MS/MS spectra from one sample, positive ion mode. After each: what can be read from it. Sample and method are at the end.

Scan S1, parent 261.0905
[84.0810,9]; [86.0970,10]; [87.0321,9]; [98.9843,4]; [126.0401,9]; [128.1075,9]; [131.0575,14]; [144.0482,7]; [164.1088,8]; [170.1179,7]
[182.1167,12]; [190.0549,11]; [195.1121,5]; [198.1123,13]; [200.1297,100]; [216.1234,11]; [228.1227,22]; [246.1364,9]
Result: Tentative composition C10H17N2O4S+. This ion alone may not settle the call. Much of the strong signal is not assigned to this ion. Elutes at 1.0 min.

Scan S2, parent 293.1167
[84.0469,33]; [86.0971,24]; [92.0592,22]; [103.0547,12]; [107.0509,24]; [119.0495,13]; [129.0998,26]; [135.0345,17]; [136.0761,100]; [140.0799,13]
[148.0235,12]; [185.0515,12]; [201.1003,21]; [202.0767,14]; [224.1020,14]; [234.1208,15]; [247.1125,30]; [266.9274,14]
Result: Losses from the precursor: CH2O2 to 247.1125. Fragments with one fitting formula: 103.0547 C8H7+, 86.0971 C5H12N+. Elutes at 1.5 min.

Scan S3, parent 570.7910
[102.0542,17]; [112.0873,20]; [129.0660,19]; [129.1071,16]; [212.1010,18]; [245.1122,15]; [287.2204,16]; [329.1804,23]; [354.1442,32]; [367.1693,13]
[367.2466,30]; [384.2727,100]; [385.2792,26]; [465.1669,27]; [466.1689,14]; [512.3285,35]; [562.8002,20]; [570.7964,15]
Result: Fragments with one fitting formula: 129.0660 C5H9N2O2+, 112.0873 C5H10N3+. Elutes at 2.1 min.

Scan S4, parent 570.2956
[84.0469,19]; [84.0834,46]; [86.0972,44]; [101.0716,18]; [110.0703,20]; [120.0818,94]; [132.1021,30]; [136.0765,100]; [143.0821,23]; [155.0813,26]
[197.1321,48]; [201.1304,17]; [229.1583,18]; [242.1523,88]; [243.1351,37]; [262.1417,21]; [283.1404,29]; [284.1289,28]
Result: Fragments with one fitting formula: 143.0821 C6H11N2O2+, 120.0818 C8H10N+, 101.0716 C4H9N2O+, 86.0972 C5H12N+. Elutes at 2.7 min.

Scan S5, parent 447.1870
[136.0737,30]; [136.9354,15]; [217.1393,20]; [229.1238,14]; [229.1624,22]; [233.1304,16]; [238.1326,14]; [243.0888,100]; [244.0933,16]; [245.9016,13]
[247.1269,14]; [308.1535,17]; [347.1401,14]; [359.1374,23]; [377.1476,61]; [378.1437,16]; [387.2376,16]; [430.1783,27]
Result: [M+H]+ of C21H26N4O7; best candidate, uncertain: CCCC(=O)OCC(O)C(O)C(O)Cn1c2nc(=O)[nH]c(=O)c-2nc2cc(C)c(C)cc21. Elutes at 3.1 min.
Structure candidates for C21H26N4O7 [M+H]+, most likely first: CCCC(=O)OCC(O)C(O)C(O)Cn1c2nc(=O)[nH]c(=O)c-2nc2cc(C)c(C)cc21 (0.67) | something else (0.33)
Peak formulas, by exact mass: 378.1437 = C18H22N2O7+• | 377.1476 = C17H21N4O6+ loss of C4H6O | 359.1374 = C17H19N4O5+ loss of C4H8O2 | 347.1401 = C18H21NO6+• | 308.1535 = C19H20N2O2+• | 238.1326 = C12H18N2O3+• | 233.1304 = C13H17N2O2+ | 229.1238 = C15H17O2+

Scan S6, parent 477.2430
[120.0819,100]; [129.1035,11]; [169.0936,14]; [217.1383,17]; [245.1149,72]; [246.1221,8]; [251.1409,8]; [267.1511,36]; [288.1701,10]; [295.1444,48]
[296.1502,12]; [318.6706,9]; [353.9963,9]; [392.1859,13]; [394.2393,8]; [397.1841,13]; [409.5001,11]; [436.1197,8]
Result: Fragments with one fitting formula: 129.1035 C6H13N2O+, 120.0819 C8H10N+. Elutes at 3.2 min.

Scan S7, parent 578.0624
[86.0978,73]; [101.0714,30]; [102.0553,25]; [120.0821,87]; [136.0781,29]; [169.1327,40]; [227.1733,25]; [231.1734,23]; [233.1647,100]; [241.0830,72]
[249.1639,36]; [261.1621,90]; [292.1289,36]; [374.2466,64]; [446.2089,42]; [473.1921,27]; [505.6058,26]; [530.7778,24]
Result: Fragments with one fitting formula: 120.0821 C8H10N+, 102.0553 C4H8NO2+, 101.0714 C4H9N2O+, 86.0978 C5H12N+. Elutes at 3.8 min.

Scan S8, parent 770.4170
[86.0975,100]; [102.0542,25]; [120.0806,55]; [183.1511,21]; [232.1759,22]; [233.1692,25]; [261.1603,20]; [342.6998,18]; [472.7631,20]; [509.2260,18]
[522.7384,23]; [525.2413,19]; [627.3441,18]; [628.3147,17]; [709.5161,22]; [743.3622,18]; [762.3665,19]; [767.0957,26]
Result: Fragments with one fitting formula: 120.0806 C8H10N+, 86.0975 C5H12N+. Elutes at 3.8 min.

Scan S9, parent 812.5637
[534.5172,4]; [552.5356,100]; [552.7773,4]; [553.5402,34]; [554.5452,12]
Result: Likely formula C41H82NO12P ([M+H]+, ion C41H83NO12P+). Elutes at 5.8 min.
Peak formulas, by exact mass: 552.5356 = C35H70NO3+

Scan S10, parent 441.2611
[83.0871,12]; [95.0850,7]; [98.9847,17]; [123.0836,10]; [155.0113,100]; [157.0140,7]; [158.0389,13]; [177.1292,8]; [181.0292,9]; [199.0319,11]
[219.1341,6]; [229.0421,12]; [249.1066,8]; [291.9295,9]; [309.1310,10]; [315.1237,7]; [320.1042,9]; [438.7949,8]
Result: Tentative composition C20H42O8P+. Likely class: Glycerophospholipids. Elutes at 6.6 min.
Structure candidates for C20H41O8P [M+H]+, most likely first: CCCCCCCCCCCCCC(=O)OCC(O)COP(=O)(O)OCC(C)O (0.23) | CCCCCCCCCCCCCCCC(=O)OC(COCO)COP(=O)(O)O (0.11) | [(2R)-2-hydroperoxy-3-phosphonooxypropyl] heptadecanoate, CCCCCCCCCCCCCCCCC(=O)OCC(COP(=O)(O)O)OO (0.04) | something else (0.62)
Peak formulas, by exact mass: 315.1237 = C11H24O8P+ loss of C9H18 | 177.1292 = C12H17O+ | 155.0113 = C3H8O5P+ | 98.9847 = H4O4P+

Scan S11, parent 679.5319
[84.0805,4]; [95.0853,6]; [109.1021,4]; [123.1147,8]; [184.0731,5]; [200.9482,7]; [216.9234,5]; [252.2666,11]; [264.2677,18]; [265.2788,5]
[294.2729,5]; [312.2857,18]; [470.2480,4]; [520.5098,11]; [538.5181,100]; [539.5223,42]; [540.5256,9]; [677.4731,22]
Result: Losses from the precursor: C2H8NO4P to 538.5181. Fragments with one fitting formula: 95.0853 C7H11+. Elutes at 7.0 min.

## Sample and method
Organism or sample type: Fusobacterium ulcerans
Instrument: maXis
Study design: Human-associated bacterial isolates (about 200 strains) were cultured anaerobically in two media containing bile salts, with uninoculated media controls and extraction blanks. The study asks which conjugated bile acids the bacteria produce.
Extract: methanol
Method: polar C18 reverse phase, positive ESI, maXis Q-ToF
Strain: Fusobacterium ulcerans, 12_1B
Time: 72 h anaerobic incubation
Medium: fecal culture medium with bile salts
Material: bacterial culture
Dataset: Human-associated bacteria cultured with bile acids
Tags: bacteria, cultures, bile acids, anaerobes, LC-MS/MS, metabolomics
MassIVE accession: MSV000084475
